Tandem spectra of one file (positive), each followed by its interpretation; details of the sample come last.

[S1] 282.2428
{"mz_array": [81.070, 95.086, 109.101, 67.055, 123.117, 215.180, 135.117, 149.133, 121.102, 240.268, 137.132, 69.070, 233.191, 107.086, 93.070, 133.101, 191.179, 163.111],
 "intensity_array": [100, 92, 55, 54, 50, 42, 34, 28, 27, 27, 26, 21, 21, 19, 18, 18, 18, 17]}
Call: A weak lead: FA 16:3 methyl ester, C17H28O2, [M+NH4]+. Retention 23.0 min.
Peak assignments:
  67.055 = C5H7+
  69.070 = C5H9+
  81.070 = C6H9+
  93.070 = C7H9+
  95.086 = C7H11+
  107.086 = C8H11+
  109.101 = C8H13+
  121.102 = C9H13+
  123.117 = C9H15+
  133.101 = C10H13+
  135.117 = C10H15+
  137.132 = C10H17+
  149.133 = C11H17+
  215.180 = C16H23+ (CH9NO2 lost)
  233.191 = C16H25O+ (CH7NO lost)

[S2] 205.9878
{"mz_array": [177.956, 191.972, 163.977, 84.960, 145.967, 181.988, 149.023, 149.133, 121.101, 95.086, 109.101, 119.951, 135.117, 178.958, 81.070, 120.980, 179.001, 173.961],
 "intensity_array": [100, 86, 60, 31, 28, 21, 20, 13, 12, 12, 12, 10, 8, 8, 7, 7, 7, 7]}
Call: Likely inorganic or metal-containing ion. Retention 23.0 min.

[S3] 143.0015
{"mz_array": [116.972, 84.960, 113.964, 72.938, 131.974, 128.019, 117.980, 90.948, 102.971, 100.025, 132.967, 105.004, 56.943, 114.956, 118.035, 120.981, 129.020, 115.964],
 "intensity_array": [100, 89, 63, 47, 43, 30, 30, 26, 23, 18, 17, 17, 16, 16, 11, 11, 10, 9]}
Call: Likely inorganic or metal-containing ion. Retention 23.0 min.

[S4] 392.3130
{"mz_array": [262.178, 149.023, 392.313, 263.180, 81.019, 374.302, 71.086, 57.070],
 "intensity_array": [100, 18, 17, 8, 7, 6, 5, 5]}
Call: Fragments with one fitting formula: 71.086 C5H11+. Ranked ion formulas (unconfirmed): C19H42N3O5+ (88% of fragment height). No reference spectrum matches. Retention 22.6 min.

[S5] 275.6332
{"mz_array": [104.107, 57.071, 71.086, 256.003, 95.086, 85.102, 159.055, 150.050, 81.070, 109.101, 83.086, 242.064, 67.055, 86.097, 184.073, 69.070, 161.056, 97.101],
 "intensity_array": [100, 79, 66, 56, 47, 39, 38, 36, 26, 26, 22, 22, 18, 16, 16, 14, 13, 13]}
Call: Fragments with one fitting formula: 71.086 C5H11+, 69.070 C5H9+, 67.055 C5H7+, 57.071 C4H9+. No formula scored well. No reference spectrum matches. Retention 22.6 min.

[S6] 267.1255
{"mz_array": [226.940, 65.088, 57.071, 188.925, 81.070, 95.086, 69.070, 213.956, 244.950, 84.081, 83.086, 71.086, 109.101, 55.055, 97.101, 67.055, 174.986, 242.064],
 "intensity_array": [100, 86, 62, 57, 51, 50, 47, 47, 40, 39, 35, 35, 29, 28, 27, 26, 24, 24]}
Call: Fragments with one fitting formula: 109.101 C8H13+, 97.101 C7H13+, 95.086 C7H11+, 84.081 C5H10N+, 83.086 C6H11+, 81.070 C6H9+, 71.086 C5H11+, 69.070 C5H9+, 67.055 C5H7+, 57.071 C4H9+, 55.055 C4H7+. No formula scored well. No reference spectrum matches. Retention 23.1 min.

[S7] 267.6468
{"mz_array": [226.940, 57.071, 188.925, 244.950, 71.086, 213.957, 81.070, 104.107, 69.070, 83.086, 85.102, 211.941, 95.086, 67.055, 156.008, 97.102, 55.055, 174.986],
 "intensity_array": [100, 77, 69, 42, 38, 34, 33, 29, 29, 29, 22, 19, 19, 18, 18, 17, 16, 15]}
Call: Fragments with one fitting formula: 67.055 C5H7+, 57.071 C4H9+, 55.055 C4H7+. No formula scored well. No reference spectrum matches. Retention 23.1 min.

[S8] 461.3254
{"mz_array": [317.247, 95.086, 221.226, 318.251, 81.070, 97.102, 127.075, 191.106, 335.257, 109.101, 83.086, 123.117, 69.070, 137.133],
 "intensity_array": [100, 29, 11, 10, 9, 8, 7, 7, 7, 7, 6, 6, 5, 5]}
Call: Likely formula C28H44O5 ([M+H]+, ion C28H45O5+). Retention 22.9 min.
Peak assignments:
  69.070 = C5H9+
  81.070 = C6H9+
  83.086 = C6H11+
  95.086 = C7H11+
  97.102 = C7H13+
  109.101 = C8H13+
  123.117 = C9H15+
  127.075 = C7H11O2+
  137.133 = C10H17+
  191.106 = C12H15O2+
  221.226 = C16H29+
  317.247 = C21H33O2+
Chance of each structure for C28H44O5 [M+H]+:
  Chaxine D, CC(C)C(C)CCC(C)C1CCC2C(=CC(=O)OC3(C)CCC(O)CC3=O)C(=O)CCC21C (37%)
  none of these (63%)

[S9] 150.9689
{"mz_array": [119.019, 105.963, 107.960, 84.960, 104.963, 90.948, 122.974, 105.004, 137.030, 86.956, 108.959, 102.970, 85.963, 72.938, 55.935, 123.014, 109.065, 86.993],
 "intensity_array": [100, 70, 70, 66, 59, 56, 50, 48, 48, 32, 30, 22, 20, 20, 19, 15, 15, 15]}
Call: Precursor loses CO to 122.974, C2H2O to 108.959, CH2O2 to 104.963, C2H4O2 to 90.948. No formula scored well. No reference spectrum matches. Retention 22.8 min.

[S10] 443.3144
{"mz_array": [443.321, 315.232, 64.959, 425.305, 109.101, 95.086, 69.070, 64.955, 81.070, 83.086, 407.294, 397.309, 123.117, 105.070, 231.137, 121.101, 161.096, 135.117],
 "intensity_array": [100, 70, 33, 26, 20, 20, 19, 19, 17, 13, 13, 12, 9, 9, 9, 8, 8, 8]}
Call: Precursor loses H2O to 425.305, 2 H2O to 407.294, CH2O2 to 397.309. Fragments with one fitting formula: 135.117 C10H15+, 123.117 C9H15+, 121.101 C9H13+, 109.101 C8H13+, 105.070 C8H9+, 95.086 C7H11+, 83.086 C6H11+, 81.070 C6H9+, 69.070 C5H9+. No formula scored well. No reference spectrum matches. Retention 22.6 min.

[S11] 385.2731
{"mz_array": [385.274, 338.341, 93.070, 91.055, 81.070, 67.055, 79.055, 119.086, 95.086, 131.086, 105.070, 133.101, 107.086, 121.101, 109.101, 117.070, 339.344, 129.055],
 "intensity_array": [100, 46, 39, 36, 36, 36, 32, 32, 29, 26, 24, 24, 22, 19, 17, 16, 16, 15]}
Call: The ion is C25H37O3+. Retention 22.9 min.
Peak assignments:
  67.055 = C5H7+
  79.055 = C6H7+
  81.070 = C6H9+
  91.055 = C7H7+
  93.070 = C7H9+
  95.086 = C7H11+
  105.070 = C8H9+
  107.086 = C8H11+
  109.101 = C8H13+
  117.070 = C9H9+
  119.086 = C9H11+
  121.101 = C9H13+
  129.055 = C6H9O3+
  131.086 = C10H11+
  133.101 = C10H13+
  385.274 = precursor

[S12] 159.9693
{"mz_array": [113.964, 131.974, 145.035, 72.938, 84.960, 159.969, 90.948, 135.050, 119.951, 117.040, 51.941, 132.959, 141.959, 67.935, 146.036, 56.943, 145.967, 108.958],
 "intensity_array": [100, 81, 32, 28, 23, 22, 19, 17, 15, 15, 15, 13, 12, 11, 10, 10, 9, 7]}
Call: Likely inorganic or metal-containing ion. Retention 23.0 min.

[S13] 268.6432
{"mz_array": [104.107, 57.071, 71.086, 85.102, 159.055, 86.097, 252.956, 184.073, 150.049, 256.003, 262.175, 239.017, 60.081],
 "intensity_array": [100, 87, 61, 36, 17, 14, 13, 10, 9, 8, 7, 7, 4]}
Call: Fragments with one fitting formula: 57.071 C4H9+. No formula scored well. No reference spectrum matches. Retention 23.2 min.

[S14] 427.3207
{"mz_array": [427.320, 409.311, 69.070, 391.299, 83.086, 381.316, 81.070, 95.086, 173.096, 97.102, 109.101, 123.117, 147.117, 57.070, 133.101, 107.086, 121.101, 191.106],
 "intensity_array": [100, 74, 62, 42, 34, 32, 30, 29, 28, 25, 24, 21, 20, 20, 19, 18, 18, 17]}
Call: Likely formula C28H42O3 ([M+H]+, ion C28H43O3+). Retention 22.9 min.
Peak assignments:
  57.070 = C4H9+
  69.070 = C5H9+
  81.070 = C6H9+
  83.086 = C6H11+
  95.086 = C7H11+
  97.102 = C7H13+
  107.086 = C8H11+
  109.101 = C8H13+
  121.101 = C9H13+
  123.117 = C9H15+
  133.101 = C10H13+
  147.117 = C11H15+
  173.096 = C12H13O+
  191.106 = C12H15O2+
  381.316 = C27H41O+ (CH2O2 lost)
  409.311 = C28H41O2+ (H2O lost)
  427.320 = precursor
Chance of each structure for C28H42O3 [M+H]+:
  5,8-Epidioxyergosta-6,9(11),22-trien-3-ol, CC(C)C(C)C=CC(C)C1CCC2C34C=CC5(CC(O)CCC5(C)C3=CCC12C)OO4 (7%)
  CC(C)C(C)C=CC(C)C1CCC2C3C(=O)C4OC45CC(O)CCC5(C)C3=CCC12C (6%)
  none of these (87%)

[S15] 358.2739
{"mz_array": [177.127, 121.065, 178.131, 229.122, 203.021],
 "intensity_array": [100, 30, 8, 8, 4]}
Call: [M+NH4]+ of C23H32O2, probably 2,2`-Methylenebis(6-tert-butyl-p-cresol), Cc1cc(Cc2cc(C)cc(C(C)(C)C)c2O)c(O)c(C(C)(C)C)c1. Class: Benzene and substituted derivatives. Retention 23.1 min.
Peak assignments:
  121.065 = C8H9O+
  177.127 = C12H17O+
  229.122 = C15H17O2+
Chance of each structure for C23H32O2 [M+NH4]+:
  2,2`-Methylenebis(6-tert-butyl-p-cresol), Cc1cc(Cc2cc(C)cc(C(C)(C)C)c2O)c(O)c(C(C)(C)C)c1 (72%)
  none of these (28%)

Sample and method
Source: Pavona decussata
MS platform: ThermoTM Q-ExactiveTM mass spectrometer
Preparation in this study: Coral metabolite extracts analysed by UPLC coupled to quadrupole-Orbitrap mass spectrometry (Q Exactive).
Material: coral
Data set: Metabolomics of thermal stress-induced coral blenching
